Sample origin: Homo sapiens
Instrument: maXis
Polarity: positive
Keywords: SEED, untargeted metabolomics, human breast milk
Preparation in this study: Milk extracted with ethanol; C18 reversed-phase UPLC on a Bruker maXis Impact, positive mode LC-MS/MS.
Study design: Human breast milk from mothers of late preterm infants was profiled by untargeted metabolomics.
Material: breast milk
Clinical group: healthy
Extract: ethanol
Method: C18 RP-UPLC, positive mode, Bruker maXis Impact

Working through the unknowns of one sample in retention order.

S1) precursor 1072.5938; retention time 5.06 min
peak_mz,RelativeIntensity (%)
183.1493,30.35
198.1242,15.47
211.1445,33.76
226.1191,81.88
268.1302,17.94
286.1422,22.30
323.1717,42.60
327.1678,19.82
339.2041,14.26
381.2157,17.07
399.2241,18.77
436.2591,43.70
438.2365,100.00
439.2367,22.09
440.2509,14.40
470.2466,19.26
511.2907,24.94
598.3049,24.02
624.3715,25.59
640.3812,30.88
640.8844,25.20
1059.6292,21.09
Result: No confident formula. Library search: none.

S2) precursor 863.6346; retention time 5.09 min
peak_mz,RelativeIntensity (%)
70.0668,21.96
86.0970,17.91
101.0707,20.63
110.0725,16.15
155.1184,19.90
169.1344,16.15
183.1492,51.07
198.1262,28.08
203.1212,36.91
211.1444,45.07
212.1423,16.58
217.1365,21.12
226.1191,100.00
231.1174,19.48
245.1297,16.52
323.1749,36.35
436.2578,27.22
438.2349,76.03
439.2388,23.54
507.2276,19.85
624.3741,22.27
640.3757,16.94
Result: Low-mass fragments fit 169.1344 C9H17N2O+, 155.1184 C8H15N2O+, 101.0707 C4H9N2O+, 86.0970 C5H12N+. Often a marker: 86.0970 (leucine or isoleucine immonium); isomers are possible. No confident formula. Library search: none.

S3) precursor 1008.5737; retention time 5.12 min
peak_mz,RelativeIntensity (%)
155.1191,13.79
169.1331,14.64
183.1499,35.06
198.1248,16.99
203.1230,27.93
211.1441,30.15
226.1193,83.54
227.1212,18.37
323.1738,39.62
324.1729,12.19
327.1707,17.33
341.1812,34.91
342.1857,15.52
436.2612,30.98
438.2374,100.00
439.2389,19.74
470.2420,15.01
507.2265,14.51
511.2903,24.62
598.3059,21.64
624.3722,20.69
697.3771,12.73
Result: Low-mass fragments fit 155.1191 C8H15N2O+. No confident formula. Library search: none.

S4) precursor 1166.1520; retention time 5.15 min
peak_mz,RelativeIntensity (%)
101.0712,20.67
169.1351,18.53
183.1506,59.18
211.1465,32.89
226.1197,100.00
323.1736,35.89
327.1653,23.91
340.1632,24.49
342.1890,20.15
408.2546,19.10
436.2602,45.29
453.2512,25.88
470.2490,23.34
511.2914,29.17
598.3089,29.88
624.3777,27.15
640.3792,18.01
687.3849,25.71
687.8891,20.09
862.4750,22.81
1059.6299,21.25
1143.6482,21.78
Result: Low-mass fragments fit 101.0712 C4H9N2O+. No confident formula. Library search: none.

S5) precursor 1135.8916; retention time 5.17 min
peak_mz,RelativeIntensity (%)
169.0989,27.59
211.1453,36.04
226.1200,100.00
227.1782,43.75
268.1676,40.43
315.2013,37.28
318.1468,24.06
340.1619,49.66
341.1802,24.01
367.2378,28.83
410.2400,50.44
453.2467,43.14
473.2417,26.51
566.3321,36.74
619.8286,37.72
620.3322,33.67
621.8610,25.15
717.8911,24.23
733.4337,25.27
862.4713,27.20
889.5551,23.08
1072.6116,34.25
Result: No confident formula. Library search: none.

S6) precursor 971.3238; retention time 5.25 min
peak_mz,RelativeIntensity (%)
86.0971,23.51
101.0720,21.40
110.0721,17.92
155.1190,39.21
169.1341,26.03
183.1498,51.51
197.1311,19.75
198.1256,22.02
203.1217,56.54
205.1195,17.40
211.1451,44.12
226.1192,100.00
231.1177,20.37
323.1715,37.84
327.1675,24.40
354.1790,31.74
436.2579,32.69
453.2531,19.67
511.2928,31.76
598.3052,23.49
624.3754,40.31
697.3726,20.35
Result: Low-mass fragments fit 155.1190 C8H15N2O+, 101.0720 C4H9N2O+, 86.0971 C5H12N+. Often a marker: 86.0971 (leucine or isoleucine immonium); isomers are possible. No confident formula. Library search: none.

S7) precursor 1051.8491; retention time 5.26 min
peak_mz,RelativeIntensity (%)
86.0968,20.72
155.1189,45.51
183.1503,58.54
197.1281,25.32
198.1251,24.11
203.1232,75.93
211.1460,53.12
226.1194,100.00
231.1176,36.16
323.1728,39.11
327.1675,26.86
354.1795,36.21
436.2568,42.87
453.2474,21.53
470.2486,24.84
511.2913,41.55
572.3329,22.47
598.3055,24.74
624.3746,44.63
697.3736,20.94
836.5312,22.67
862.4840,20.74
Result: Low-mass fragments fit 155.1189 C8H15N2O+, 86.0968 C5H12N+. Often a marker: 86.0968 (leucine or isoleucine immonium); isomers are possible. No confident formula. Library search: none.

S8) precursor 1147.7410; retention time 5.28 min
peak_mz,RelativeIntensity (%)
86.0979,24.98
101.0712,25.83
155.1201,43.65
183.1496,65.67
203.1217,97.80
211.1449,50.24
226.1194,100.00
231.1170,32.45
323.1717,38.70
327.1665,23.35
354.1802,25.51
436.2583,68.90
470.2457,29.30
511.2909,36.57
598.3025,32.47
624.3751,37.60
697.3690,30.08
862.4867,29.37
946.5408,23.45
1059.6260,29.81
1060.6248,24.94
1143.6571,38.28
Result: Low-mass fragments fit 101.0712 C4H9N2O+. No confident formula. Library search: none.

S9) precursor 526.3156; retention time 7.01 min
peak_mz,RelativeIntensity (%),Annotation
88.0391,3.80,
98.9850,5.12,H4O4P+
106.0505,3.13,
130.0869,12.98,C6H12NO2+
155.0113,14.28,C3H8O5P+
173.0218,11.71,C3H10O6P+
184.0743,58.30,C5H15NO4P+
185.0783,4.20,
267.2698,4.09,C18H35O+
341.3060,100.00,C21H41O3+
342.3092,24.65,
354.3015,11.79,C21H40NO3+
421.2710,3.22,
Result: Tentatively the lipid LPS 18:0 (C24H48NO9P, [M+H]+).

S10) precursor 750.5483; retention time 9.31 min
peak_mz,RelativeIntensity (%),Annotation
109.1012,11.85,C8H13+
119.0854,6.49,C9H11+
135.1165,7.43,C10H15+
184.0731,100.00,C5H15NO4P+
185.0770,10.92,
269.2281,7.17,C20H29+
279.2742,6.63,
361.2744,48.29,C23H37O3+
362.2811,14.60,C19H41NO3P+
364.2622,8.97,
387.2913,45.41,C25H39O3+
388.3017,8.91,C28H38N+
390.2827,15.08,
570.5265,16.94,C38H68NO2+
605.5536,16.48,C39H73O4+
606.5525,52.10,
607.5630,15.08,
609.5212,9.84,
610.5419,7.37,
694.5063,9.98,
704.4693,8.11,
748.6022,7.77,
Result: Ion formula probably C43H77NO7P+. Likely class: Glycerophospholipids. This scan alone may not settle the call.
